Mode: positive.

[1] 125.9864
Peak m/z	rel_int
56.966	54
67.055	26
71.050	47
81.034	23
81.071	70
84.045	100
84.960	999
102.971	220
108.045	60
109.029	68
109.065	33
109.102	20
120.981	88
Likely calcium adduct ion: CaC3H4NO2+. Confidence 0.65. RT = 3.9 min

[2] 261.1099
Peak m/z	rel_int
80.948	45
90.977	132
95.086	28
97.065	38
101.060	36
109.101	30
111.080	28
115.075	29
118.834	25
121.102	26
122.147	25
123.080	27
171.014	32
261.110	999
The ion is C13H18NaO4+. This ion alone may not settle the call. RT = 3.9 min

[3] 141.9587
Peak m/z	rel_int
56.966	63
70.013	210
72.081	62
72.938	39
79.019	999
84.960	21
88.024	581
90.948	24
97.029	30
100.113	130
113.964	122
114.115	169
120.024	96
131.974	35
Likely iron adduct ion: FeC3H4NO2+. A better scan would help confirm this. Confidence 0.95. RT = 3.9 min

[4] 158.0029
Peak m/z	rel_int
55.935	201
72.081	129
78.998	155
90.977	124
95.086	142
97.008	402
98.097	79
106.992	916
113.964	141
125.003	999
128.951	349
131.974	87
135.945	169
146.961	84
Not annotated. RT = 3.8 min

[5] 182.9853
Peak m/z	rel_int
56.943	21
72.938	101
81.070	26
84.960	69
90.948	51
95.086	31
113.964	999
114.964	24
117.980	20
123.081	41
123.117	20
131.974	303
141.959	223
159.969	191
Reads as inorganic or metal-containing ion. Confidence 0.80. RT = 3.8 min

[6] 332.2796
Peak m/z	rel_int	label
57.071	453	C4H9+
67.055	495	C5H7+
81.071	742	C6H9+
95.086	836	C7H11+
109.102	539	C8H13+
121.101	390	C9H13+
123.117	346	C9H15+
135.117	352	C10H15+ loss of C8H23NO4
252.232	331	C16H30NO+ loss of C2H8O3
261.221	411	C18H29O+ loss of H9NO3
270.243	498	C16H32NO2+ loss of C2H6O2
279.232	999	C18H31O2+ loss of 2 H2O + NH3
280.235	313
296.258	376
Ion formula probably C18H38NO4+. Confidence 0.82. RT = 4.0 min

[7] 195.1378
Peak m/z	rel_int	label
67.055	277	C5H7+ loss of C7H12O2
81.070	440	C6H9+ loss of C6H10O2
89.060	275
93.070	279	C7H9+ loss of C5H10O2
95.086	398	C7H11+ loss of C5H8O2
113.964	999
121.101	320	C9H13+ loss of C3H6O2
123.081	318	C8H11O+ loss of C4H8O
126.972	290
131.974	340
137.096	354	C9H13O+ loss of C3H6O
149.962	573
172.978	400
195.138	320	precursor
C12H19O2+; most likely C12H18O2 as [M+H]+. No structure assigned. Confidence 0.82. RT = 3.9 min

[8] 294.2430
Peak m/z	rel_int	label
67.055	579	C5H7+
79.055	444	C6H7+
81.071	988	C6H9+
90.977	696
93.070	588	C7H9+
95.086	824	C7H11+ loss of C11H21NO2
107.086	738	C8H11+ loss of C10H21NO2
109.102	702	C8H13+ loss of C10H19NO2
121.101	543	C9H13+ loss of C9H19NO2
135.117	728	C10H15+ loss of C8H17NO2
149.133	447	C11H17+ loss of C7H15NO2
170.118	531	C9H16NO2+ loss of C9H16
259.205	421	C18H27O+ loss of H2O + NH3
277.216	999	C18H29O2+ loss of NH3
A weak lead: FA 18:3;O amide, C18H31NO2, [M+H]+. Confidence 0.83. RT = 3.9 min

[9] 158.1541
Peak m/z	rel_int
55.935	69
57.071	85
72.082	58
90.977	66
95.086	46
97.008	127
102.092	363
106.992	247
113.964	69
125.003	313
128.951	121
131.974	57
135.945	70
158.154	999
The ion is C9H20NO+. RT = 3.9 min

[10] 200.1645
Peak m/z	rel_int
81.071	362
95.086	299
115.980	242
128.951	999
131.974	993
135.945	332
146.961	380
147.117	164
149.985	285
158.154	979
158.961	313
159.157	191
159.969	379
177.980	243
Ion formula probably C11H22NO2+. Some main peaks are unassigned, so the spectrum may be mixed. RT = 3.9 min

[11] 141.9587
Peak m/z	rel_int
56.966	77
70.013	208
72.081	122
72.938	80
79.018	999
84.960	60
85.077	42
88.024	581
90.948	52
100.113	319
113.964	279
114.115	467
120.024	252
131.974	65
Likely iron adduct ion: FeC3H4NO2+. A better scan would help confirm this. Confidence 0.95. RT = 3.8 min

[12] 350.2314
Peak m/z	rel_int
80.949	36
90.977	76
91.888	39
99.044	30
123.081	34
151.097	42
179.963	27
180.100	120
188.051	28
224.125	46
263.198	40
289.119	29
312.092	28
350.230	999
By mass alone: 123.081 C8H11O+, 99.044 C5H7O2+. RT = 3.9 min

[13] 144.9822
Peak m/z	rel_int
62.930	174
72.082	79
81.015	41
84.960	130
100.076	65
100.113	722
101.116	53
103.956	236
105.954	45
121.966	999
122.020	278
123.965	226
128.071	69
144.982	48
Reads as inorganic or metal-containing ion. A better scan would help confirm this. Confidence 0.78. RT = 4.0 min

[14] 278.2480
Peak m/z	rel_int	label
67.055	635	C5H7+
80.949	999
81.071	864	C6H9+ loss of C12H23NO
93.070	463	C7H9+ loss of C11H23NO
95.086	951	C7H11+ loss of C11H21NO
107.086	547	C8H11+ loss of C10H21NO
109.102	728	C8H13+ loss of C10H19NO
121.101	372	C9H13+ loss of C9H19NO
131.086	328	C10H11+ loss of C8H21NO
135.117	346	C10H15+ loss of C8H17NO
219.057	868
243.210	435
261.221	620	C18H29O+ loss of NH3
278.248	329	precursor
Ion formula probably C18H32NO+. Confidence 0.64. RT = 4.0 min

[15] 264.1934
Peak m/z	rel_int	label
74.097	703	C4H12N+ loss of C8H10N6
80.948	60
81.070	74	C6H9+ loss of C6H13N7
89.880	30
93.070	43	C7H9+ loss of C5H13N7
99.045	38
105.070	34
123.080	41
128.954	33
147.117	46
192.138	62
236.988	33
237.112	30
264.193	999	precursor
Ion formula probably C12H22N7+. This ion alone may not settle the call. Confidence 0.65. RT = 4.0 min

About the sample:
Acquired on: Q Exactive
Study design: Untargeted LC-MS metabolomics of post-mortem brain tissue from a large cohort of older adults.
Sample metadata: run type: blank
Title: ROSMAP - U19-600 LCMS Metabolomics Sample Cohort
Keywords: brain
Repository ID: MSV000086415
